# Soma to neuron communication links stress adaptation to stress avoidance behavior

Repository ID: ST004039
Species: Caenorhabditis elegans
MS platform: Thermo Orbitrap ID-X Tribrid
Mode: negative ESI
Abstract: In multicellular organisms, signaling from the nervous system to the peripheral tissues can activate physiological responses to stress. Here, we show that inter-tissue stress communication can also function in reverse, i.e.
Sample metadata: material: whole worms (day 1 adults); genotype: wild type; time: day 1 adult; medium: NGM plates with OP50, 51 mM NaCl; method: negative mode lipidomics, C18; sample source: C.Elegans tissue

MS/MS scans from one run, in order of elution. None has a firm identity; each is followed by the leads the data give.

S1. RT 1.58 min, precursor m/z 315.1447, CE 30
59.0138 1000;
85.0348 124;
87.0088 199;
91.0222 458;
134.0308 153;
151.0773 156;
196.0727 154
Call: Ion formula probably C15H23O7-. A better scan would help confirm this. The spectrum may be mixed.
Assigned peaks: m/z 59.0138 C2H3O2- | m/z 87.0088 C3H3O3- | m/z 151.0773 C9H11O2-

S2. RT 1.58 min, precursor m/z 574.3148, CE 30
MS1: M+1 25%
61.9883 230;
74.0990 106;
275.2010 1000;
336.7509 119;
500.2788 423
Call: Ion formula probably C28H49NO9P-.
Assigned peaks: m/z 275.2010 C18H27O2- | m/z 500.2788 C25H43NO7P- (C3H6O2 lost)

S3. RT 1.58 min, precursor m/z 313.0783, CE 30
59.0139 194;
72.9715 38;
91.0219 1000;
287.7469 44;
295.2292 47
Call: Candidate ion formulas, none certain: C11H21O6S2- (score 0.56, explains 70%). The first would be C11H22O6S2 as [M-H]-. Under C11H21O6S2-: main product ions: 91.0219 C3H7OS-, 59.0139 C2H3O2-. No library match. The spectrum may be mixed.

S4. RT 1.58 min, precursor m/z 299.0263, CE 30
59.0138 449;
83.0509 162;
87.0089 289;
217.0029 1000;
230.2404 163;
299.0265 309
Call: Formula: undetermined. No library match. The spectrum may be mixed.

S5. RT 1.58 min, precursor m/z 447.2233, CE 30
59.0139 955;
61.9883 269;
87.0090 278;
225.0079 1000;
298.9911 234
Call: Ion formula probably C21H35O10-. Much of the strong signal is not assigned to this ion. The spectrum may be mixed.

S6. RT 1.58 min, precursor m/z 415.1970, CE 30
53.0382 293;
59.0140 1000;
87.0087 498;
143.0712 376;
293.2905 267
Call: Ion formula probably C20H31O9-. A better scan would help confirm this. The spectrum may be mixed.
Assigned peaks: m/z 59.0140 C2H3O2- | m/z 87.0087 C3H3O3- | m/z 143.0712 C7H11O3-

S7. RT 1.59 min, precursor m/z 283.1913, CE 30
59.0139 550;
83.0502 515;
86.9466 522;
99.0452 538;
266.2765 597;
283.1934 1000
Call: Ion formula probably C16H27O4-. The spectrum may be mixed.
Assigned peaks: m/z 59.0139 C2H3O2- | m/z 83.0502 C5H7O- | m/z 99.0452 C5H7O2- | m/z 283.1934 C16H27O4- (precursor)

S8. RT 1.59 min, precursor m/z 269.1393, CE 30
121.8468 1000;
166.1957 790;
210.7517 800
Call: Ion formula probably C14H21O5-. A better scan would help confirm this. The spectrum may be mixed.

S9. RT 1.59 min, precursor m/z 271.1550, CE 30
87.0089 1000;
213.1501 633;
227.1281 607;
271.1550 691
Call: Ion formula probably C14H23O5-. The spectrum may be mixed.
Assigned peaks: m/z 87.0089 C3H3O3- | m/z 213.1501 C12H21O3- (C2H2O2 lost) | m/z 227.1281 C12H19O4- (C2H4O lost) | m/z 271.1550 C14H23O5- (precursor)

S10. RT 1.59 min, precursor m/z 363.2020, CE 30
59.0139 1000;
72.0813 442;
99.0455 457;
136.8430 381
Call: Ion formula probably C17H31O8-. The spectrum may be mixed.
Assigned peaks: m/z 59.0139 C2H3O2- | m/z 99.0455 C5H7O2-

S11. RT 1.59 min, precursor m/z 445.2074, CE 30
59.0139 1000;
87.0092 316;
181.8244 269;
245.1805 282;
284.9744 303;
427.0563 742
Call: Ion formula probably C21H33O10-. Another ion of the same compound would help confirm this. The spectrum may be mixed.

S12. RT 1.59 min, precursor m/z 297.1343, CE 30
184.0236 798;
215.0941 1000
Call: Ion formula probably C15H21O6-. A better scan would help confirm this. The spectrum may be mixed.

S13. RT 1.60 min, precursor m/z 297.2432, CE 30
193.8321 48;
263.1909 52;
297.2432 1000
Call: The ion is C18H33O3-. A better scan would help confirm this. The spectrum may be mixed.

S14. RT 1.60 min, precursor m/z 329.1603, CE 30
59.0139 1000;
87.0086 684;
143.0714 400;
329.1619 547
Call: The ion is C16H25O7-. A better scan would help confirm this. The spectrum may be mixed.
Assigned peaks: m/z 59.0139 C2H3O2- | m/z 87.0086 C3H3O3- | m/z 143.0714 C7H11O3- | m/z 329.1619 C16H25O7- (precursor)

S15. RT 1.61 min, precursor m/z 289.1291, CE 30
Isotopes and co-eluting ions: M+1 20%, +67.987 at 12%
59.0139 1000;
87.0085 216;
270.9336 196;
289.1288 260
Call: The ion is C13H21O7-. A better scan would help confirm this.
Assigned peaks: m/z 59.0139 C2H3O2- | m/z 87.0085 C3H3O3- | m/z 289.1288 C13H21O7- (precursor)
